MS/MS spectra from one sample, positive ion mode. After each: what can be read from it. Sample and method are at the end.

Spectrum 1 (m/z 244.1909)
83.0218 10
109.9261 13
134.9883 11
138.1210 11
139.0796 5
167.0252 9
180.1731 6 C12H22N+ loss of CH2O2 + H2O
182.9783 10
185.0402 8
206.0794 11
208.1769 21
211.0121 8
225.1390 6
226.1789 100 C13H24NO2+ loss of H2O
227.1872 14
227.9482 7
228.7660 5
238.8704 7
What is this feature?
Likely formula C13H25NO3 ([M+H]+, ion C13H26NO3+). RT = 2.8 min

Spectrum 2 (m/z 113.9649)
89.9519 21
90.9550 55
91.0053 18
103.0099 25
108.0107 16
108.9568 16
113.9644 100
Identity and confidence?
Likely inorganic or metal-containing ion. This scan alone may not settle the call. RT = 3.4 min

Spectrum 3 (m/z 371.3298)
95.0900 5
174.0941 5
211.2055 4 C14H27O+
259.9385 4
268.1985 5
268.2651 100 C17H34NO+
269.2681 26
270.8812 4
278.9024 8
291.9628 4
303.8932 5
306.1183 5
312.9917 6
345.1450 5
369.1774 5
369.3688 5
369.6752 5
371.3261 16 C21H43N2O3+ (precursor)
What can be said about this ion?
Best ion formula, uncertain: C21H43N2O3+. This scan alone may not settle the call. RT = 3.5 min

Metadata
MS platform: maXis
Run type: pooled QC
Dataset: CalTech murine model autism study
Tags: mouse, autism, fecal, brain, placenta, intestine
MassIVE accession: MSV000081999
